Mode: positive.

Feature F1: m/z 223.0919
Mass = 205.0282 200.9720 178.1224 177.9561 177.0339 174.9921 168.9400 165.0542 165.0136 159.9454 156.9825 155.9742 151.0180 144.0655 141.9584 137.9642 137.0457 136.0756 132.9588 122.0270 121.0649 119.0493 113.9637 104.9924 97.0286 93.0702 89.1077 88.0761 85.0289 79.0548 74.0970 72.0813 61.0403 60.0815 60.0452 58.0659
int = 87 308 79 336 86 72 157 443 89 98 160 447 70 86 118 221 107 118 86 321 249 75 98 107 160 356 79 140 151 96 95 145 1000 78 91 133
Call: [M+H]+ of C7H14N2O6; best candidate, uncertain: NC(=O)NC1OC(CO)C(O)C(O)C1O. Much of the strong signal is not assigned to this ion. It comes off at 19 s.

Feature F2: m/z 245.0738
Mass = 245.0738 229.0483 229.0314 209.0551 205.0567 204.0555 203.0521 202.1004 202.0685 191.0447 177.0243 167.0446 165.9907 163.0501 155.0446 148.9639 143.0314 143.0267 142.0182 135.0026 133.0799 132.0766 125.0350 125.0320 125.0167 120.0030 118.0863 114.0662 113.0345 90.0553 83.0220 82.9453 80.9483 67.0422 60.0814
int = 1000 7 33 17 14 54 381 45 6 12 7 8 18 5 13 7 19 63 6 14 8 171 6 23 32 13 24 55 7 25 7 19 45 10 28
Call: Best ion formula, uncertain: C7H14N2NaO6+. It comes off at 17 s.

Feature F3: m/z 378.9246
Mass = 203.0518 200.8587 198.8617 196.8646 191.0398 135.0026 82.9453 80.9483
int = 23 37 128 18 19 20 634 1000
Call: Reads as inorganic or metal-containing ion. (p = 0.80). It comes off at 17 s.

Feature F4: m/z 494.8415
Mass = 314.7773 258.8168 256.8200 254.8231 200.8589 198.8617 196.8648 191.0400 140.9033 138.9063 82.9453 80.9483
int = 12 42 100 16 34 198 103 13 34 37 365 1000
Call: Reads as inorganic or metal-containing ion. (p = 0.80). It comes off at 17 s.

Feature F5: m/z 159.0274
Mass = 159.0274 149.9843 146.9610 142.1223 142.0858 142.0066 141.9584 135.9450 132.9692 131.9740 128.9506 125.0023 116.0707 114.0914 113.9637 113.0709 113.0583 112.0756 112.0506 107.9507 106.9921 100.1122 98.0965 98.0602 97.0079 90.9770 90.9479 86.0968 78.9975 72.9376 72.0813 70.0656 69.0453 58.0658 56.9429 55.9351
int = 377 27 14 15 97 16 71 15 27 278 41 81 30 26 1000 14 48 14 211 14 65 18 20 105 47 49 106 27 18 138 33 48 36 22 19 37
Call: Reads as inorganic or metal-containing ion. A better scan would help confirm this. (p = 0.78). It comes off at 20 s.

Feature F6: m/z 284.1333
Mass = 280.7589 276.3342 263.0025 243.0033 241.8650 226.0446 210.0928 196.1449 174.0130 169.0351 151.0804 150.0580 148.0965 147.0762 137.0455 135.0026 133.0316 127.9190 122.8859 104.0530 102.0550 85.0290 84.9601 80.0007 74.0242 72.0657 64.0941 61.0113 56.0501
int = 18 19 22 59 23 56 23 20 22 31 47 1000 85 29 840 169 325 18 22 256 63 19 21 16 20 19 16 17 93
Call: Small ions: 148.0965 C6H14NO3+, 137.0455 C5H5N4O+, 102.0550 C4H8NO2+. It comes off at 19 s.

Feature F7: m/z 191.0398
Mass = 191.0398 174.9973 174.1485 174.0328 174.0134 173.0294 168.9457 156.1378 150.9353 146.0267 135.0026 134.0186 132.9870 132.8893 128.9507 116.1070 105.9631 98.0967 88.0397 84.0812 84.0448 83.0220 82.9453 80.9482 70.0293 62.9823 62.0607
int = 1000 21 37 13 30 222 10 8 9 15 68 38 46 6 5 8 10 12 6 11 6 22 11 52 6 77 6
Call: Neutral losses: NH3 to 174.0134, H2O to 173.0294. It comes off at 16 s.

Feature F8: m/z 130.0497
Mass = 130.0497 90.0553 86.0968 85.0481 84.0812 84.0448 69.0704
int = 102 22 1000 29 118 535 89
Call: Ion formula C5H8NO3+; adduct and structure open. Much of the strong signal is not assigned to this ion. It comes off at 20 s.

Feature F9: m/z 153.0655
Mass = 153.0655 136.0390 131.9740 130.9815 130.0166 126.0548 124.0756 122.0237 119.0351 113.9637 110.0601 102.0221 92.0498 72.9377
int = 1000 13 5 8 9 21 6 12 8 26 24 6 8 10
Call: Ion formula C7H9N2O2+; adduct and structure open. (p = 1.00). It comes off at 23 s.
Peak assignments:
  92.0498 C6H6N+
  110.0601 C6H8NO+
  122.0237 C6H4NO2+
  126.0548 C6H8NO2+
  136.0390 C7H6NO2+
  153.0655 precursor

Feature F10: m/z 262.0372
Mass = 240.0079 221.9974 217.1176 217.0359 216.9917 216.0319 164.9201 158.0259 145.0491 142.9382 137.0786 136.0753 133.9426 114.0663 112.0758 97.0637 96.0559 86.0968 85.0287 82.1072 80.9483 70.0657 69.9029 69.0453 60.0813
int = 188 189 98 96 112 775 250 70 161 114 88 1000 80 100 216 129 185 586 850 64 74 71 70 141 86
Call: [M+H]+ of C9H11NO6S; best candidate, uncertain: tyrosine O-sulfate, NC(Cc1ccc(OS(=O)(=O)O)cc1)C(=O)O. (p = 0.62). It comes off at 23 s.
Chance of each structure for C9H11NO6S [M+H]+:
  tyrosine O-sulfate, NC(Cc1ccc(OS(=O)(=O)O)cc1)C(=O)O, p=0.62
  N-sulfotyrosine, O=C(O)C(Cc1ccc(O)cc1)NS(=O)(=O)O, p=0.08
  something else, p=0.30
Peak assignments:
  70.0657 C4H8N+
  85.0287 C4H5O2+
  112.0758 C6H10NO+
  136.0753 C8H10NO+
  145.0491 C6H9O4+
  216.0319 C8H10NO4S+

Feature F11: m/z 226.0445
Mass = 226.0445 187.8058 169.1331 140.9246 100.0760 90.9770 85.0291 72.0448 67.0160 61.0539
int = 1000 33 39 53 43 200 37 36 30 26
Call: Reads as inorganic or metal-containing ion. A better scan would help confirm this. (p = 0.78). It comes off at 22 s.

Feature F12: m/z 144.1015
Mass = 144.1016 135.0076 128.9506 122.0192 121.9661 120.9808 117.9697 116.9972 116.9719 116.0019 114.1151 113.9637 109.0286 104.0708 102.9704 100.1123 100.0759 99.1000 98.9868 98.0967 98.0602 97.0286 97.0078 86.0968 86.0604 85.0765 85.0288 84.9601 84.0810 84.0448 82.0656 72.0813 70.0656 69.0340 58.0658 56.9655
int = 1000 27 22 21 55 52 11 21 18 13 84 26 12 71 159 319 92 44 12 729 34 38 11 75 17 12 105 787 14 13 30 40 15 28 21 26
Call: Ion formula C7H14NO2+; adduct and structure open. Class: Carboxylic acids and derivatives. (p = 1.00). It comes off at 18 s.
Peak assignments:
  72.0813 C4H10N+
  85.0288 C4H5O2+
  86.0968 C5H12N+
  98.0602 C5H8NO+
  98.0967 C6H12N+
  100.0759 C5H10NO+
  100.1123 C6H14N+
  104.0708 C4H10NO2+
  144.1016 precursor

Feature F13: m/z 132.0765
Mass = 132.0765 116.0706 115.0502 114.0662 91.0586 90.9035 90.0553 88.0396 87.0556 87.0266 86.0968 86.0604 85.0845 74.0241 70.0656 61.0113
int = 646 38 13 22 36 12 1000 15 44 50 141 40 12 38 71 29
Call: [M+H]+ of C4H9N3O2, probably Creatine, CN(CC(=O)O)C(=N)N. (p = 0.89). It comes off at 18 s.
Chance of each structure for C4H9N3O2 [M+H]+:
  Creatine, CN(CC(=O)O)C(=N)N, p=0.89
  something else, p=0.11
Peak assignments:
  87.0556 C3H7N2O+
  90.0553 C3H8NO2+
  132.0765 precursor

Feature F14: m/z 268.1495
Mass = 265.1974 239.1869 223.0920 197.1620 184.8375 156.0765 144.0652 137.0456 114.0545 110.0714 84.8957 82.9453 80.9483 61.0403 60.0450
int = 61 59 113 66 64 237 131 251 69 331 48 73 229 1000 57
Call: Neutral losses: C2H7N to 223.0920. Small ions: 137.0456 C5H5N4O+, 114.0545 C5H8NO2+, 110.0714 C5H8N3+. Often a marker: 110.0714 (histidine immonium); isomers are possible. It comes off at 18 s.

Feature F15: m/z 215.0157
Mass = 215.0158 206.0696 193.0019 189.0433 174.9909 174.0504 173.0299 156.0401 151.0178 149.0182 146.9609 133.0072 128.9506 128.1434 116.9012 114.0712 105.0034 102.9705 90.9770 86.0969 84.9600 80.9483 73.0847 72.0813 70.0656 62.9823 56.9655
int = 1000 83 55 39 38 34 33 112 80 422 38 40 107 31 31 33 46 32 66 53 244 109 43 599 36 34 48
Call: Best ion formula, uncertain: C6H8NaO7+. A better scan would help confirm this. Much of the strong signal is not assigned to this ion. It comes off at 20 s.

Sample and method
Source: Homo sapiens
Instrument: Q Exactive
Study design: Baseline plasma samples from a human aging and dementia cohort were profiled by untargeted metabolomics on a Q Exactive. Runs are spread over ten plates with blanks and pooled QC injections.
Material: blood plasma
Study: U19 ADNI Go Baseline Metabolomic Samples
Tags: plasma
